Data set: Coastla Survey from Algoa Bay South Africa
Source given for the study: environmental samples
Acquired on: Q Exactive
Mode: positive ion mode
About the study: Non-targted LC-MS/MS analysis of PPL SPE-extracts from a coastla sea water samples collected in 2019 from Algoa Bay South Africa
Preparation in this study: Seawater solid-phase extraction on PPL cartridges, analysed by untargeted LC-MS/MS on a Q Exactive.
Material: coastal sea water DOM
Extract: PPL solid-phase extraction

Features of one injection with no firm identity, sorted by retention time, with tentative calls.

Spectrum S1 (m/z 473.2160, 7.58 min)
95.086 | 437 (C7H11+)
107.086 | 387 (C8H11+)
109.101 | 309 (C8H13+)
119.086 | 350 (C9H11+)
121.101 | 307 (C9H13+)
123.081 | 300 (C8H11O+)
133.101 | 389 (C10H13+)
135.081 | 370
145.101 | 434 (C11H13+)
149.096 | 366 (C10H13O+)
159.117 | 339 (C12H15+)
161.096 | 356 (C11H13O+)
173.096 | 425 (C12H13O+)
175.111 | 365 (C12H15O+)
189.091 | 378 (C12H13O2+)
455.194 | 326
455.244 | 450
473.216 | 1000 (C26H33O8+ precursor)
Result: The ion is C26H33O8+. Estimated probability 0.99.

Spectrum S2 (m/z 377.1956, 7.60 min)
83.050 | 591 (C5H7O+)
159.117 | 268 (C12H15+)
187.111 | 270 (C13H15O+ loss of C8H14O5)
201.127 | 265 (C14H17O+ loss of C7H12O5)
217.122 | 379 (C14H17O2+ loss of C7H12O4)
219.137 | 405 (C14H19O2+ loss of C7H10O4)
233.117 | 251 (C14H17O3+ loss of C7H12O3)
243.138 | 345 (C16H19O2+ loss of C5H10O4)
261.149 | 532 (C16H21O3+ loss of C5H8O3)
271.168 | 289
299.165 | 257 (C19H23O3+ loss of C2H6O3)
313.180 | 424 (C20H25O3+ loss of CH2O2 + H2O)
331.154 | 285 (C19H23O5+ loss of C2H6O)
331.191 | 371 (C20H27O4+ loss of CH2O2)
341.175 | 435 (C21H25O4+ loss of 2 H2O)
359.148 | 609
359.186 | 1000 (C21H27O5+ loss of H2O)
377.196 | 851 (C21H29O6+ precursor)
Result: Ion C21H29O6+, likely [M+H]+ of C21H28O6; structure open. Estimated probability 0.84.

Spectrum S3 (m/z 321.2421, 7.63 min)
81.070 | 271 (C6H9+)
95.086 | 645 (C7H11+)
107.086 | 364 (C8H11+)
109.101 | 324 (C8H13+)
111.081 | 330 (C7H11O+)
119.086 | 350 (C9H11+)
121.101 | 315 (C9H13+)
133.101 | 531 (C10H13+ loss of C10H20O3)
135.117 | 319 (C10H15+ loss of C10H18O3)
147.117 | 300 (C11H15+ loss of C9H18O3)
159.117 | 276 (C12H15+ loss of C8H18O3)
161.132 | 233 (C12H17+ loss of C8H16O3)
173.132 | 300 (C13H17+ loss of C7H16O3)
175.148 | 399 (C13H19+ loss of C7H14O3)
267.211 | 364 (C20H27+ loss of 3 H2O)
285.221 | 744
303.231 | 1000
321.242 | 350 (C20H33O3+ precursor)
Result: Ion C20H33O3+, likely [M+H]+ of C20H32O3; structure open. Likely class: Prenol lipids. Estimated probability 0.83.

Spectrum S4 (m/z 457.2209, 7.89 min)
81.070 | 780 (C6H9+)
95.086 | 768 (C7H11+)
105.070 | 673 (C8H9+)
107.086 | 986 (C8H11+)
119.086 | 963 (C9H11+)
121.101 | 901 (C9H13+)
123.081 | 725 (C8H11O+)
135.080 | 1000
145.101 | 859 (C11H13+)
147.117 | 769 (C11H15+)
159.117 | 770 (C12H15+)
161.096 | 731 (C11H13O+)
173.096 | 790 (C12H13O+)
175.112 | 645 (C12H15O+)
189.128 | 713 (C13H17O+)
201.127 | 676 (C14H17O+)
441.186 | 885
441.232 | 761
Result: The ion is C26H33O7+. A better scan would help confirm this. Estimated probability 0.92.

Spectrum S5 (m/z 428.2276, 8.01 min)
83.050 | 217 (C5H7O+)
109.065 | 214 (C7H9O+)
125.060 | 413 (C7H9O2+)
135.080 | 211
151.075 | 218 (C9H11O2+)
151.112 | 368 (C10H15O+)
169.122 | 672 (C10H17O2+)
173.096 | 224 (C12H13O+)
174.100 | 252
179.107 | 646 (C11H15O2+)
197.081 | 378 (C10H13O4+)
197.117 | 184 (C11H17O3+)
234.112 | 758 (C13H16NO3+ loss of C8H18O5)
235.115 | 1000
291.159 | 372 (C17H23O4+ loss of C4H11NO4)
347.186 | 356 (C20H27O5+ loss of CH7NO3)
365.196 | 497 (C20H29O6+ loss of CH5NO2)
393.191 | 502 (C21H29O7+ loss of H2O + NH3)
Result: The ion is C21H34NO8+. Estimated probability 0.99.

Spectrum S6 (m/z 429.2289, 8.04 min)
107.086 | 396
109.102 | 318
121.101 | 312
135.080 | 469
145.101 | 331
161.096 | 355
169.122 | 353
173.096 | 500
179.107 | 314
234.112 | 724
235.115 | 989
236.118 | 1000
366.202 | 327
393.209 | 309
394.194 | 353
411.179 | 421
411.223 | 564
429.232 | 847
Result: Neutral losses: H2O + NH3 to 394.194, 2 H2O to 393.209. By mass alone: 145.101 C11H13+, 121.101 C9H13+, 109.102 C8H13+, 107.086 C8H11+.

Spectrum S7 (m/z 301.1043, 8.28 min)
93.070 | 80 (C7H9+)
95.086 | 70 (C7H11+)
107.086 | 86 (C8H11+ loss of C7H7NaO5)
119.086 | 101 (C9H11+ loss of C6H7NaO5)
133.101 | 101 (C10H13+ loss of C5H5NaO5)
145.101 | 93 (C11H13+ loss of C4H5NaO5)
151.112 | 77 (C10H15O+ loss of C5H3NaO4)
171.117 | 79 (C13H15+ loss of C2H3NaO5)
173.132 | 80 (C13H17+ loss of C2HNaO5)
185.132 | 69
241.122 | 69
255.137 | 118
255.174 | 85
283.099 | 76
283.133 | 74
283.170 | 94
283.206 | 121
301.105 | 1000 (C15H18NaO5+ precursor)
Result: Ion formula probably C15H18NaO5+. A better scan would help confirm this. Estimated probability 0.80.

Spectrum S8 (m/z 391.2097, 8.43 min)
95.086 | 43 (C7H11+)
107.086 | 46 (C8H11+)
119.086 | 43 (C9H11+)
121.101 | 53 (C9H13+)
123.081 | 60 (C8H11O+)
133.101 | 37
149.023 | 826 (C8H5O3+)
159.117 | 37
175.112 | 37
229.122 | 70
309.185 | 39
313.179 | 36
317.173 | 253 (C17H26NaO4+ loss of C3H6O2)
327.195 | 56
345.204 | 61 (C19H30NaO4+ loss of CH2O2)
355.190 | 49
373.199 | 1000 (C20H30NaO5+ loss of H2O)
391.209 | 626 (C20H32NaO6+ precursor)
Result: Ion C20H32NaO6+, likely [M+Na]+ of C20H32O6; structure open. Estimated probability 0.89.

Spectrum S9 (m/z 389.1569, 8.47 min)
95.086 | 49 (C7H11+)
107.086 | 75 (C8H11+)
119.086 | 52 (C9H11+)
121.101 | 68 (C9H13+)
123.081 | 45 (C8H11O+)
147.117 | 47 (C11H15+)
165.016 | 59 (C6H6NaO4+)
291.156 | 834 (C15H24NaO4+ loss of C4H2O3)
301.105 | 155 (C15H18NaO5+ loss of C4H8O2)
311.200 | 44
325.179 | 71
325.217 | 61
343.189 | 70
353.174 | 55
353.211 | 51
371.183 | 178
371.223 | 81
389.156 | 1000 (C19H26NaO7+ precursor)
Result: Ion C19H26NaO7+, likely [M+Na]+ of C19H26O7; structure open. Estimated probability 0.83.
Possible structures for C19H26O7 [M+Na]+ (probability): Diacetoxyscirpenol, CC(=O)OCC12CCC(C)=CC1OC1C(O)C(OC(C)=O)C2(C)C12CO2, p=34%; other, p=66%

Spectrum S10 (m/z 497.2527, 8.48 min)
95.086 | 200 (C7H11+)
107.086 | 200 (C8H11+)
119.086 | 170 (C9H11+)
121.102 | 146 (C9H13+)
123.081 | 134 (C8H11O+)
133.101 | 198 (C10H13+)
135.081 | 212
143.086 | 133 (C11H11+)
145.101 | 183 (C11H13+)
149.096 | 147 (C10H13O+)
159.117 | 178 (C12H15+)
173.133 | 129 (C13H17+)
183.117 | 138 (C14H15+)
201.128 | 161 (C14H17O+)
219.102 | 322 (C13H15O3+)
433.238 | 145 (C28H33O4+ loss of CH2O2 + H2O)
461.228 | 130
497.255 | 1000 (C29H37O7+ precursor)
Result: Ion formula probably C29H37O7+. Estimated probability 0.81.

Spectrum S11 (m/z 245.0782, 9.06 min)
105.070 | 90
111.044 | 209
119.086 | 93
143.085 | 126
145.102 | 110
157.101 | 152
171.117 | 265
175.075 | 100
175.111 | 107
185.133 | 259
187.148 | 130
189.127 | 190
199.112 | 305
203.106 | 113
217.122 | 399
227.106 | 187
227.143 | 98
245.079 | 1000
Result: Ion formula probably C12H14NaO4+.

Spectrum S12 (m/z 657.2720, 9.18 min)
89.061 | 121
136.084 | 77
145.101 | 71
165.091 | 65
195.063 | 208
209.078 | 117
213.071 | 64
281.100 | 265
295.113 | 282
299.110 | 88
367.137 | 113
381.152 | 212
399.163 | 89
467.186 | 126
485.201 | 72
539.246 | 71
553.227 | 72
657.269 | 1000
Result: By mass alone: 145.101 C11H13+.

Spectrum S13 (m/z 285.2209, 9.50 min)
91.055 | 908 (C7H7+ loss of C13H22O)
95.086 | 201 (C7H11+ loss of C13H18O)
105.070 | 133 (C8H9+ loss of C12H20O)
107.086 | 141 (C8H11+ loss of C12H18O)
109.102 | 146 (C8H13+ loss of C12H16O)
119.086 | 163 (C9H11+ loss of C11H18O)
121.101 | 135 (C9H13+ loss of C11H16O)
133.101 | 346 (C10H13+ loss of C10H16O)
145.101 | 197 (C11H13+ loss of C9H16O)
147.117 | 196 (C11H15+ loss of C9H14O)
159.117 | 247 (C12H15+ loss of C8H14O)
171.117 | 156 (C13H15+ loss of C7H14O)
173.132 | 209 (C13H17+ loss of C7H12O)
197.132 | 138 (C15H17+ loss of C5H12O)
211.148 | 167 (C16H19+ loss of C4H10O)
229.086 | 1000
267.210 | 365 (C20H27+ loss of H2O)
285.221 | 967 (C20H29O+ precursor)
Result: The ion is C20H29O+. Estimated probability 1.00.

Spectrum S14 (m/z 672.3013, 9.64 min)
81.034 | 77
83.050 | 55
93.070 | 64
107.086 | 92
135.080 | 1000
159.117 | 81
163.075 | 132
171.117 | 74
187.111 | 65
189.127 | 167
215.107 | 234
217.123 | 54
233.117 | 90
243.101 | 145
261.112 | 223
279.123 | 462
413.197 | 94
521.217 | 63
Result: Candidate ion formulas, none certain: C35H46NO12+, score 0.41. By mass alone: 171.117 C13H15+, 159.117 C12H15+, 107.086 C8H11+, 93.070 C7H9+, 83.050 C5H7O+, 81.034 C5H5O+.

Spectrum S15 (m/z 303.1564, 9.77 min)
81.070 | 396 (C6H9+)
93.070 | 168 (C7H9+)
95.086 | 328 (C7H11+)
105.070 | 167 (C8H9+ loss of C8H15NaO4)
107.086 | 213 (C8H11+ loss of C8H13NaO4)
109.101 | 219 (C8H13+ loss of C8H11NaO4)
119.086 | 199 (C9H11+ loss of C7H13NaO4)
121.101 | 277 (C9H13+ loss of C7H11NaO4)
133.101 | 261 (C10H13+ loss of C6H11NaO4)
135.117 | 184 (C10H15+ loss of C6H9NaO4)
145.101 | 167 (C11H13+ loss of C5H11NaO4)
147.117 | 218 (C11H15+ loss of C5H9NaO4)
159.117 | 203 (C12H15+ loss of C4H9NaO4)
173.132 | 152 (C13H17+ loss of C3H7NaO4)
203.143 | 287 (C14H19O+ loss of C2H5NaO3)
285.185 | 142
285.221 | 305
303.157 | 1000 (C16H24NaO4+ precursor)
Result: Ion C16H24NaO4+, likely [M+Na]+ of C16H24O4; structure open. This ion alone may not settle the call. Estimated probability 0.86.

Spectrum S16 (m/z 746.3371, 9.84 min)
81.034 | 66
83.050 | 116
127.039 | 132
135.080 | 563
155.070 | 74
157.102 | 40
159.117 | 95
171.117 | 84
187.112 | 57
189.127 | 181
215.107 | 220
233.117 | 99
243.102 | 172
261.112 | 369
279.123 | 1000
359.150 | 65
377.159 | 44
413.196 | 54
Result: Candidate ion formulas, none certain: C38H52NO14+, score 0.45. By mass alone: 171.117 C13H15+, 159.117 C12H15+, 155.070 C8H11O3+, 127.039 C6H7O3+, 83.050 C5H7O+.

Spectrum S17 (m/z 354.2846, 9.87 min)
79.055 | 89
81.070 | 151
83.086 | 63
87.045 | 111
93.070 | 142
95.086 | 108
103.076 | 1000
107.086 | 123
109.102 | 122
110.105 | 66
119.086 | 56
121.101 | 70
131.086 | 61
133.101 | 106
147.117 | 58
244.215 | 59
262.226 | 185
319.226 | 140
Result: By mass alone: 133.101 C10H13+, 131.086 C10H11+, 121.101 C9H13+, 119.086 C9H11+, 109.102 C8H13+, 107.086 C8H11+, 103.076 C5H11O2+, 95.086 C7H11+, 93.070 C7H9+, 87.045 C4H7O2+, 83.086 C6H11+, 81.070 C6H9+, 79.055 C6H7+.

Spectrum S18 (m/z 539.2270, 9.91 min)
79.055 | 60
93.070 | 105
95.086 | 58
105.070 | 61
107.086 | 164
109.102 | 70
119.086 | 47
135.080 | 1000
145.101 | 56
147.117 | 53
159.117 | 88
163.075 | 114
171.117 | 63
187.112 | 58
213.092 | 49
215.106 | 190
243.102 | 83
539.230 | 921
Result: Candidate ion formulas, none certain: C30H35O9+, score 0.85. If C30H35O9+: peaks explained: 243.102 C15H15O3+, 213.092 C14H13O2+, 187.112 C13H15O+, 171.117 C13H15+, 163.075 C10H11O2+, 159.117 C12H15+, 147.117 C11H15+, 145.101 C11H13+, 119.086 C9H11+, 109.102 C8H13+, 107.086 C8H11+, 105.070 C8H9+, 95.086 C7H11+, 93.070 C7H9+, 79.055 C6H7+.

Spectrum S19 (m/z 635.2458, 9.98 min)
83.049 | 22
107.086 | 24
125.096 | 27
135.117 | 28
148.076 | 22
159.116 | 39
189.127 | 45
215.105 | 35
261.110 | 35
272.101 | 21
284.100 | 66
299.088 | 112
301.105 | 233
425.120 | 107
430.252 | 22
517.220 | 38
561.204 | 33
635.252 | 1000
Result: By mass alone: 135.117 C10H15+, 125.096 C8H13O+, 107.086 C8H11+, 83.049 C5H7O+.

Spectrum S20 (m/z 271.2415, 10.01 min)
81.071 | 169 (C6H9+ loss of C14H22)
95.086 | 236 (C7H11+ loss of C13H20)
107.086 | 136 (C8H11+ loss of C12H20)
109.101 | 306 (C8H13+ loss of C12H18)
119.086 | 134 (C9H11+ loss of C11H20)
133.101 | 131 (C10H13+ loss of C10H18)
159.117 | 159 (C12H15+ loss of C8H16)
163.148 | 360 (C12H19+ loss of C8H12)
175.148 | 142 (C13H19+ loss of C7H12)
187.148 | 226 (C14H19+ loss of C6H12)
201.164 | 390 (C15H21+ loss of C5H10)
209.117 | 224
210.120 | 133
211.123 | 722
215.179 | 198 (C16H23+ loss of C4H8)
239.118 | 325
254.112 | 126
271.242 | 1000 (C20H31+ precursor)
Result: The ion is C20H31+. Estimated probability 1.00.

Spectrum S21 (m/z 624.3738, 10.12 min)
83.050 | 315 (C5H7O+)
107.050 | 204 (C7H7O+)
107.086 | 172 (C8H11+)
149.060 | 124 (C9H9O2+)
163.112 | 253 (C11H15O+)
165.091 | 419 (C10H13O2+)
193.086 | 256 (C11H13O3+)
219.174 | 655 (C15H23O+)
259.170 | 152 (C17H23O2+)
267.123 | 406 (C14H19O5+)
311.148 | 549
323.186 | 320 (C18H27O5+)
379.246 | 156
459.202 | 1000
477.211 | 703
515.263 | 476
533.271 | 427
589.338 | 207 (C33H49O9+ loss of H2O + NH3)
Result: Ion C33H54NO10+, likely [M+NH4]+ of C33H50O10; structure open. Estimated probability 0.90.

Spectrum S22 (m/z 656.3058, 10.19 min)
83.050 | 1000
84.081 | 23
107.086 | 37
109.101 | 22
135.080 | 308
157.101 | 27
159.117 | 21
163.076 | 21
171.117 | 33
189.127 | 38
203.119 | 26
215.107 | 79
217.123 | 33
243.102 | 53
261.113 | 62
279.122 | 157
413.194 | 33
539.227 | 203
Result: By mass alone: 83.050 C5H7O+.

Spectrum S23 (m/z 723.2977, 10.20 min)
93.000 | 35
103.112 | 31
257.115 | 140 (C14H18NaO3+)
298.307 | 34
301.105 | 469 (C15H18NaO5+)
375.141 | 1000 (C18H24NaO7+)
387.143 | 96 (C19H24NaO7+)
389.160 | 237 (C21H25O7+)
413.402 | 36
551.177 | 39
723.297 | 852 (C37H48NaO13+ precursor)
Result: Ion formula probably C37H48NaO13+. Estimated probability 0.59.

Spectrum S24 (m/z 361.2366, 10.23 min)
81.071 | 123 (C6H9+)
83.050 | 206 (C5H7O+)
95.086 | 104 (C7H11+)
107.086 | 117 (C8H11+)
109.065 | 69 (C7H9O+)
109.101 | 73 (C8H13+)
111.117 | 404 (C8H15+)
119.086 | 94 (C9H11+)
121.102 | 87 (C9H13+)
135.081 | 146
155.070 | 176 (C8H11O3+)
229.124 | 69
233.154 | 104 (C15H21O2+ loss of C7H12O2)
301.179 | 72 (C19H25O3+ loss of C3H8O)
325.216 | 93 (C22H29O2+ loss of 2 H2O)
343.032 | 114
343.226 | 306 (C22H31O3+ loss of H2O)
361.236 | 1000 (C22H33O4+ precursor)
Result: Ion C22H33O4+, likely [M+H]+ of C22H32O4; structure open. Estimated probability 0.84.

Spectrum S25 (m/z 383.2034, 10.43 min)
81.071 | 197 (C6H9+)
95.086 | 119 (C7H11+)
105.070 | 109 (C8H9+)
107.086 | 121 (C8H11+)
109.101 | 149 (C8H13+)
119.086 | 121 (C9H11+)
121.101 | 156 (C9H13+)
133.101 | 82 (C10H13+)
135.117 | 83 (C10H15+)
143.086 | 86 (C11H11+)
157.101 | 89 (C12H13+)
159.117 | 137 (C12H15+)
315.190 | 140
327.139 | 87
337.252 | 98
342.212 | 118
365.249 | 128
383.206 | 1000 (C18H32NaO7+ precursor)
Result: Ion formula probably C18H32NaO7+. This ion alone may not settle the call. Estimated probability 0.70.
